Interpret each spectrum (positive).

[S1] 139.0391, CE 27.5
53.039 1 C4H5+ loss of C3H2O3, 55.019 7 C3H3O+ loss of C4H4O2, 55.055 2 C4H7+ loss of C3O3, 65.039 9 C5H5+ loss of C2H2O3,
67.019 2 C4H3O+ loss of C3H4O2, 67.055 2 C5H7+ loss of C2O3, 68.998 9 C3HO2+ loss of C4H6O, 69.034 3 C4H5O+ loss of C3H2O2,
71.014 2 C3H3O2+ loss of C4H4O, 83.050 7 C5H7O+ loss of C2O2, 93.034 6 C6H5O+ loss of CH2O2, 97.029 3 C5H5O2+ loss of C2H2O,
99.008 1, 111.045 27 C6H7O2+ loss of CO, 112.048 1, 121.029 1,
121.040 1, 139.039 100 C7H7O3+ (precursor)
Annotation: Ion C7H7O3+, likely [M+H]+ of C7H6O3; structure open. (p = 0.86).
Possible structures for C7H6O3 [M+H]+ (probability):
  3,6-dihydroxycyclohepta-2,4,6-trien-1-one, O=c1cc(O)ccc(O)c1 (0.14)
  6-methyl-4-oxopyran-2-carbaldehyde, Cc1cc(=O)cc(C=O)o1 (0.10)
  2-ethenyl-3-hydroxypyran-4-one, C=Cc1occc(=O)c1O (0.06)
  3-ethenyl-4-hydroxypyran-2-one, C=Cc1c(O)ccoc1=O (0.04)
  not listed (0.66)

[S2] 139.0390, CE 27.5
53.040 3 C4H5+ loss of C3H2O3, 55.019 10 C3H3O+ loss of C4H4O2, 55.055 2 C4H7+ loss of C3O3, 59.050 1,
65.039 18 C5H5+ loss of C2H2O3, 67.019 5 C4H3O+ loss of C3H4O2, 67.055 8 C5H7+ loss of C2O3, 68.998 15 C3HO2+ loss of C4H6O,
69.034 3 C4H5O+ loss of C3H2O2, 71.014 2 C3H3O2+ loss of C4H4O, 77.039 1, 79.019 1,
83.050 10 C5H7O+ loss of C2O2, 93.034 14 C6H5O+ loss of CH2O2, 95.050 2 C6H7O+ loss of CO2, 97.029 4 C5H5O2+ loss of C2H2O,
98.976 1, 99.008 1, 111.044 27 C6H7O2+ loss of CO, 121.029 3 C7H5O2+ loss of H2O,
121.040 1, 131.098 1, 139.039 100 C7H7O3+ (precursor)
Annotation: Ion C7H7O3+, likely [M+H]+ of C7H6O3; structure open. (p = 0.86).
Possible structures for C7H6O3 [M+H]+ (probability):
  3,6-dihydroxycyclohepta-2,4,6-trien-1-one, O=c1cc(O)ccc(O)c1 (0.14)
  6-methyl-4-oxopyran-2-carbaldehyde, Cc1cc(=O)cc(C=O)o1 (0.10)
  2-ethenyl-3-hydroxypyran-4-one, C=Cc1occc(=O)c1O (0.06)
  3-ethenyl-4-hydroxypyran-2-one, C=Cc1c(O)ccoc1=O (0.04)
  not listed (0.66)

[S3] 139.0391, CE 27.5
53.039 3 C4H5+ loss of C3H2O3, 55.019 7 C3H3O+ loss of C4H4O2, 55.055 3 C4H7+ loss of C3O3, 60.981 1,
65.039 18 C5H5+ loss of C2H2O3, 67.019 6 C4H3O+ loss of C3H4O2, 67.055 8 C5H7+ loss of C2O3, 68.998 13 C3HO2+ loss of C4H6O,
69.034 3 C4H5O+ loss of C3H2O2, 71.014 2 C3H3O2+ loss of C4H4O, 83.050 9 C5H7O+ loss of C2O2, 92.884 1,
93.034 14 C6H5O+ loss of CH2O2, 95.050 2 C6H7O+ loss of CO2, 97.029 3 C5H5O2+ loss of C2H2O, 111.044 27 C6H7O2+ loss of CO,
121.029 2 C7H5O2+ loss of H2O, 139.039 100 C7H7O3+ (precursor)
Annotation: Ion C7H7O3+, likely [M+H]+ of C7H6O3; structure open. (p = 0.86).
Possible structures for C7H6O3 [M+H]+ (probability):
  3,6-dihydroxycyclohepta-2,4,6-trien-1-one, O=c1cc(O)ccc(O)c1 (0.14)
  6-methyl-4-oxopyran-2-carbaldehyde, Cc1cc(=O)cc(C=O)o1 (0.10)
  2-ethenyl-3-hydroxypyran-4-one, C=Cc1occc(=O)c1O (0.06)
  3-ethenyl-4-hydroxypyran-2-one, C=Cc1c(O)ccoc1=O (0.04)
  not listed (0.66)

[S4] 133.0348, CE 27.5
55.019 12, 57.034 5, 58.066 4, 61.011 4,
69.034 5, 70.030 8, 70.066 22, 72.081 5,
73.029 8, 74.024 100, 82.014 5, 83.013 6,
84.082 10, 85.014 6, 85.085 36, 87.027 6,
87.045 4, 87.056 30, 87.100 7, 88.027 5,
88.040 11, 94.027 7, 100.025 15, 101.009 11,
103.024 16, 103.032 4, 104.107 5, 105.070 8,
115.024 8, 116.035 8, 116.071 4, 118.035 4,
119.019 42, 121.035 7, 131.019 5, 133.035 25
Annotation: Mass differences fit CH2O to 103.024, CH4O to 101.009.

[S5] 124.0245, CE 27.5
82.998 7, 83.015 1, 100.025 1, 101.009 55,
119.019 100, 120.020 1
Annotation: Likely magnesium adduct ion: MgC4H6NO2+. (p = 0.91).

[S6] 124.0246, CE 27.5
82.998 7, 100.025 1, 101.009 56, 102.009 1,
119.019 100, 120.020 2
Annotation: Likely magnesium adduct ion: MgC4H6NO2+. (p = 0.91).

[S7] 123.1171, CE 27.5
51.024 1, 53.040 7 C4H5+ loss of C5H10, 55.019 2, 55.055 7 C4H7+ loss of C5H8,
57.071 6 C4H9+ loss of C5H6, 65.039 3, 67.055 28 C5H7+ loss of C4H8, 68.050 1,
69.071 4 C5H9+ loss of C4H6, 77.039 4, 78.035 2, 79.055 19 C6H7+ loss of C3H8,
80.050 11, 81.034 2, 81.071 100 C6H9+ loss of C3H6, 82.015 3,
82.074 1, 93.071 4 C7H9+ loss of C2H6, 94.079 1, 95.050 31,
95.086 24 C7H11+ loss of C2H4, 96.045 16, 100.025 9, 105.034 3,
105.045 4, 105.070 1, 107.049 1, 108.057 3,
112.040 2, 118.035 3, 119.019 2, 121.101 2,
123.117 21 C9H15+ (precursor)
Annotation: Ion formula probably C9H15+. This spectrum alone may not be enough to confirm it. (p = 0.80).

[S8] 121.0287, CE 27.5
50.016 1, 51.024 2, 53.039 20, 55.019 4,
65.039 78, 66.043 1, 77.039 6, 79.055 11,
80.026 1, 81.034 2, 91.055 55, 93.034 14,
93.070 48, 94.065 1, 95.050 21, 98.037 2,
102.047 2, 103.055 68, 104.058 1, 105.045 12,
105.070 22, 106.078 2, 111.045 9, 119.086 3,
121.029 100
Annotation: [M+H-H2O]+ of C7H6O3, probably Salicylic acid, O=C(O)c1ccccc1O.

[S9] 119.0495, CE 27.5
65.039 20 C5H5+ loss of C3H2O, 77.934 1, 79.055 1, 91.055 100 C7H7+ loss of CO,
92.050 8, 92.058 2, 96.045 1, 103.055 2,
104.062 1, 117.070 2, 119.050 27 C8H7O+ (precursor)
Annotation: The ion is C8H7O+. (p = 0.99).
Possible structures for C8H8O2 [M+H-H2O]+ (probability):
  Phenylacetic acid, O=C(O)Cc1ccccc1 (0.30)
  not listed (0.70)

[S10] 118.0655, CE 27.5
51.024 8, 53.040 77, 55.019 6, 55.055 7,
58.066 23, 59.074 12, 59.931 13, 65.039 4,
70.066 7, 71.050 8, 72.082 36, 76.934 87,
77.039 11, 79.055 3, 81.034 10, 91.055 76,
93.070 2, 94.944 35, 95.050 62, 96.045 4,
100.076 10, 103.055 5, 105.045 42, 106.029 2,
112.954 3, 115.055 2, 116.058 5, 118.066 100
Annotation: Ion formula probably C8H8N+. This spectrum alone may not be enough to confirm it.

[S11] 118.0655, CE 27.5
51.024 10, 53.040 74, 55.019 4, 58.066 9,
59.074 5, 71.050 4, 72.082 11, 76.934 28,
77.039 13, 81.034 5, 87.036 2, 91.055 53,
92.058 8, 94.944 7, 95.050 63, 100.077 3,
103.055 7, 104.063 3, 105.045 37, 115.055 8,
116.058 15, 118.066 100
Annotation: Ion formula probably C8H8N+. This spectrum alone may not be enough to confirm it.

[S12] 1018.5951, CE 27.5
79.055 90 C6H7+, 81.034 22 C5H5O+, 81.071 100 C6H9+, 83.086 21 C6H11+,
85.029 20 C4H5O2+, 91.055 94 C7H7+, 93.070 90 C7H9+, 95.050 20 C6H7O+,
95.086 56 C7H11+, 97.065 19 C6H9O+, 105.070 83 C8H9+, 107.086 60 C8H11+,
109.102 27 C8H13+, 117.070 38 C9H9+, 119.086 62 C9H11+, 121.102 25 C9H13+,
129.070 22 C10H9+, 131.086 44 C10H11+, 133.101 50 C10H13+, 135.117 21 C10H15+,
145.101 33 C11H13+, 147.117 31 C11H15+, 149.096 21 C10H13O+, 157.101 21 C12H13+,
159.117 32 C12H15+, 171.117 21 C13H15+, 227.128 19 C12H19O4+, 259.206 21 C18H27O+,
269.175 29 C15H25O4+, 275.201 46 C18H27O2+, 333.243 19 C21H33O3+, 349.237 33 C21H33O4+,
513.358 23 C32H49O5+, 543.369 18, 607.435 26, 625.445 24 C39H61O6+
Annotation: Ion formula probably C51H88NO19+. (p = 0.56).

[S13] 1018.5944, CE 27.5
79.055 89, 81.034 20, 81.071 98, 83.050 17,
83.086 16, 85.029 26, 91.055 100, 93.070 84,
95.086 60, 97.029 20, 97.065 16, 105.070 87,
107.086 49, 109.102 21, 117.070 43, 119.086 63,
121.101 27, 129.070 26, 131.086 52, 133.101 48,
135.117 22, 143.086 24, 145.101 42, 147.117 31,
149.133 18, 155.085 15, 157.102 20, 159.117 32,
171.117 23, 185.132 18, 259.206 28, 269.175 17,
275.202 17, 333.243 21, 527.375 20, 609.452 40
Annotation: Fragments with one fitting formula: 171.117 C13H15+, 159.117 C12H15+, 157.102 C12H13+, 155.085 C12H11+, 149.133 C11H17+, 147.117 C11H15+, 145.101 C11H13+, 143.086 C11H11+, 135.117 C10H15+, 133.101 C10H13+, 131.086 C10H11+, 129.070 C10H9+, 121.101 C9H13+, 119.086 C9H11+, 117.070 C9H9+, 109.102 C8H13+, 107.086 C8H11+, 105.070 C8H9+, 97.065 C6H9O+, 97.029 C5H5O2+, 95.086 C7H11+, 93.070 C7H9+, 91.055 C7H7+, 83.086 C6H11+.

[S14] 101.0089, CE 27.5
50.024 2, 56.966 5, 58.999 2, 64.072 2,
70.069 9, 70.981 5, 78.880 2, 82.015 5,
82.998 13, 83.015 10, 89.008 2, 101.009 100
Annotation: Mass differences fit H2O to 82.998, C2H2O to 58.999.

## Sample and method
Study organism: Saraca dives
Instrument: Q Exactive
Dataset: Reference metabolome of Saraca dives, several tissues, redundant spectra removed
